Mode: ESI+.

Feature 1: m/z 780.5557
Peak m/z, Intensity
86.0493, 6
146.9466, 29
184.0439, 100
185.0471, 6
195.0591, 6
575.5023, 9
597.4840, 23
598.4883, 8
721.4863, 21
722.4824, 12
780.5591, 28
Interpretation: Tentatively the lipid PC 34:2 (C42H80NO8P, [M+Na]+). Eluted at 353 s.
Peak formulas, by exact mass: 722.4824 C39H72NaO8P+• | 780.5591 C42H80NNaO8P+ precursor

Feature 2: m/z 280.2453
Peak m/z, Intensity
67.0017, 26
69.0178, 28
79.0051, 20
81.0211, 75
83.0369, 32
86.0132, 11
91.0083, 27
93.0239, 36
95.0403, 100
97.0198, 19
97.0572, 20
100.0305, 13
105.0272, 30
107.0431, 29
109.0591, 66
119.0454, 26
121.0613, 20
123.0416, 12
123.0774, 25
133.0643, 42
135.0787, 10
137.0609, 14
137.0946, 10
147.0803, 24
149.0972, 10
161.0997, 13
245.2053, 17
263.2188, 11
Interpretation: Neutral losses: NH3 to 263.2188. No formula scored well. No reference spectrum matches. Eluted at 292 s.

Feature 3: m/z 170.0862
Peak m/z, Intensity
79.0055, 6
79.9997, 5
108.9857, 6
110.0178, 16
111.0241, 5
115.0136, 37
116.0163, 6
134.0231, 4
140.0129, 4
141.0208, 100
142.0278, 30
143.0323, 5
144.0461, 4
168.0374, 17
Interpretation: Reads as calcium adduct ion (CaC7H16NO+). Eluted at 162 s.

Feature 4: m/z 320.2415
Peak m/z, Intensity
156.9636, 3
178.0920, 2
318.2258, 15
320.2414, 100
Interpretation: Best ion formula, uncertain: C20H34NS+. Eluted at 314 s.

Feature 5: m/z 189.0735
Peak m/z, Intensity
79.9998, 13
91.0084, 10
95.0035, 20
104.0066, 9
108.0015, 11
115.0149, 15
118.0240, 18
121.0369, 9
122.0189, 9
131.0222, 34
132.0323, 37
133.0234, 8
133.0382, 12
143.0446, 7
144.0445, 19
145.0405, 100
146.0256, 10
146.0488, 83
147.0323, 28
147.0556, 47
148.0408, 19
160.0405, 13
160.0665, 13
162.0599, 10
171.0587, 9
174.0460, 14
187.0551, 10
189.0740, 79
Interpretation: Small ions: 143.0446 C5H7N2O3+. No formula scored well. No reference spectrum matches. Eluted at 220 s.

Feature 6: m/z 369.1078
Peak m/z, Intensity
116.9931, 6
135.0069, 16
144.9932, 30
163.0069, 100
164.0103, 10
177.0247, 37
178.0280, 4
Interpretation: Ranked ion formulas (unconfirmed): C17H16F3N2O4+, score 0.09. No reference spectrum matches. Eluted at 163 s.

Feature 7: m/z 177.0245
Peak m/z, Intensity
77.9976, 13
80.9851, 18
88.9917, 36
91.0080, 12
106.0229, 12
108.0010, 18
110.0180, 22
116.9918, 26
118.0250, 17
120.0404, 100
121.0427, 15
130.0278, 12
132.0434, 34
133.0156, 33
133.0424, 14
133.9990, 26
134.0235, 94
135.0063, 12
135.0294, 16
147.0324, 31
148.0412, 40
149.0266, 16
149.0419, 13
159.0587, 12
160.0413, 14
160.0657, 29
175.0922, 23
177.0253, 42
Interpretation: Reads as calcium adduct ion (CaC5H12NOCl+). Eluted at 160 s.

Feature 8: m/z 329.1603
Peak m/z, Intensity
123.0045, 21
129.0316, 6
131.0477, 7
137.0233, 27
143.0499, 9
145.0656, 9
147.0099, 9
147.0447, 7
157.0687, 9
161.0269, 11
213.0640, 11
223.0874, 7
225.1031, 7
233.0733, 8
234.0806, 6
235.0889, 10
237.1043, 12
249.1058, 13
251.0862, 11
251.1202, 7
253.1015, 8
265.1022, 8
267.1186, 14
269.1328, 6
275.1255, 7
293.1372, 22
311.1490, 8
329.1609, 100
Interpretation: Neutral losses: H2O to 311.1490, 2 H2O to 293.1372. No formula scored well. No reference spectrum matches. Eluted at 215 s.

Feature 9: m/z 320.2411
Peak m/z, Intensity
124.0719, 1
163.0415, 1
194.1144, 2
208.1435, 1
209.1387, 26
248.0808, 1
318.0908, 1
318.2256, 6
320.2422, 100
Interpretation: No formula scored well. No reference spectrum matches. Eluted at 292 s.

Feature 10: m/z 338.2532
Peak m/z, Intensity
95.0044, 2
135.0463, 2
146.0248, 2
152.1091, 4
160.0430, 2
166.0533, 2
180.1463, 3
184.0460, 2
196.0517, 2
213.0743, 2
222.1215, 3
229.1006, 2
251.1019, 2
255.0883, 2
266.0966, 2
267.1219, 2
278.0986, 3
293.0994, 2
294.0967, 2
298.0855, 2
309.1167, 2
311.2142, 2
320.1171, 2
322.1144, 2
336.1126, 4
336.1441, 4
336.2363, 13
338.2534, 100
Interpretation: Best ion formula, uncertain: C20H36NOS+. A better scan would help confirm this. Eluted at 264 s.

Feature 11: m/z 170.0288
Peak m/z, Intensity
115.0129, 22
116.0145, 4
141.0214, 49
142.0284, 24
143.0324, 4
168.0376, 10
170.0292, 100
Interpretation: Reads as calcium adduct ion (CaC9H8N+). Eluted at 159 s.

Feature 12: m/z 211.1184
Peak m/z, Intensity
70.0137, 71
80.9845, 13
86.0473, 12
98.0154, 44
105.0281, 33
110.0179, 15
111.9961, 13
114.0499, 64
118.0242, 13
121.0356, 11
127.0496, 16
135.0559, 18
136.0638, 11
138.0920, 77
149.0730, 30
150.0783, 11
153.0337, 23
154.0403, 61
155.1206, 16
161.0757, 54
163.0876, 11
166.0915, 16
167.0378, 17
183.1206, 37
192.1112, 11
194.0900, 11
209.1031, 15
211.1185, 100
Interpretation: Neutral losses: NH3 to 194.0900. Small ions: 138.0920 C8H12NO+, 127.0496 C5H7N2O2+. No formula scored well. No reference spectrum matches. Eluted at 166 s.

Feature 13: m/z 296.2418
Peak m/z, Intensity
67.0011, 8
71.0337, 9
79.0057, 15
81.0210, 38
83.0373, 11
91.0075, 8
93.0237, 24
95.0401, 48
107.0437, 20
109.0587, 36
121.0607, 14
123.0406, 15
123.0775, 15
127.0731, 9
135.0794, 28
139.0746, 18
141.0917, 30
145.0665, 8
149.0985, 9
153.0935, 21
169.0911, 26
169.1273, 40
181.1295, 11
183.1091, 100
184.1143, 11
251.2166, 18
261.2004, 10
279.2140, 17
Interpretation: Neutral losses: NH3 to 279.2140. No formula scored well. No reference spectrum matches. Eluted at 300 s.

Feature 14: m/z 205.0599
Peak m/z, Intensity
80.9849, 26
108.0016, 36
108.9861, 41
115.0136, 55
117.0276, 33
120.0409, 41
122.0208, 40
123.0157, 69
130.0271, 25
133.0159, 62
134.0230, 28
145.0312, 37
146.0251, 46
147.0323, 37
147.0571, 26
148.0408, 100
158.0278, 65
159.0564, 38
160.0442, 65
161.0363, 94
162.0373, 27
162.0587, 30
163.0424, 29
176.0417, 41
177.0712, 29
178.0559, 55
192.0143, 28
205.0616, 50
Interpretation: Best ion formula, uncertain: C10H9N2O3+. This spectrum alone may not be enough to confirm it. Some main peaks are unassigned, so the spectrum may be mixed. Eluted at 185 s.

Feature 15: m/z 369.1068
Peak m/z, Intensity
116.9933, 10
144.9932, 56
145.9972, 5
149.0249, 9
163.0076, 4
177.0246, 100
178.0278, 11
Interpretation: Ranked ion formulas (unconfirmed): C17H16F3N2O4+, score 0.28. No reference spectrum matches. Eluted at 160 s.

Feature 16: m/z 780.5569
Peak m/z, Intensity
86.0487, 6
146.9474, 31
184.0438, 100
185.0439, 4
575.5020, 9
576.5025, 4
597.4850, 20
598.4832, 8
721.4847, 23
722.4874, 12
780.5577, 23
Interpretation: Tentatively the lipid PC 34:2 (C42H80NO8P, [M+Na]+). Eluted at 351 s.
Peak formulas, by exact mass: 146.9474 C3O5P+ | 185.0439 C8H9O5+ | 722.4874 C39H72NaO8P+• | 780.5577 C42H80NNaO8P+ precursor

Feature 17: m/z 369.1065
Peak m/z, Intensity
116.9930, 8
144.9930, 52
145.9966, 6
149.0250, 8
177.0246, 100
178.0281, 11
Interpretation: Ranked ion formulas (unconfirmed): C17H16F3N2O4+, score 0.28. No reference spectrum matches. Eluted at 158 s.

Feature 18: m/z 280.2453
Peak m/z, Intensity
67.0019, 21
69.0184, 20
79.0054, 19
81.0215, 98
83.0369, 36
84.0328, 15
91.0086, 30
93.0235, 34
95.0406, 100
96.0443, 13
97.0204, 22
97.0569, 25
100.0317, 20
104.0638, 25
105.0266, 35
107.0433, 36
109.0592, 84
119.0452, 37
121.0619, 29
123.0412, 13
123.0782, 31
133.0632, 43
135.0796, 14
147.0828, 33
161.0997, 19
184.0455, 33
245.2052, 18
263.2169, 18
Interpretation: Neutral losses: NH3 to 263.2169. No formula scored well. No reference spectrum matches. Eluted at 290 s.

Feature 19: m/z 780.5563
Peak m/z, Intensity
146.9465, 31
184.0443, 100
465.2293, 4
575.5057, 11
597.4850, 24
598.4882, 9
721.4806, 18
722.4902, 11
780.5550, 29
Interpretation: Best ion formula, uncertain: C42H80NNaO8P+. Eluted at 349 s.

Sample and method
Instrument: impact HD
Extract: 50% methanol in water
Time: day 0
Run type: medium control
Material: ground coffee culture extract
Project: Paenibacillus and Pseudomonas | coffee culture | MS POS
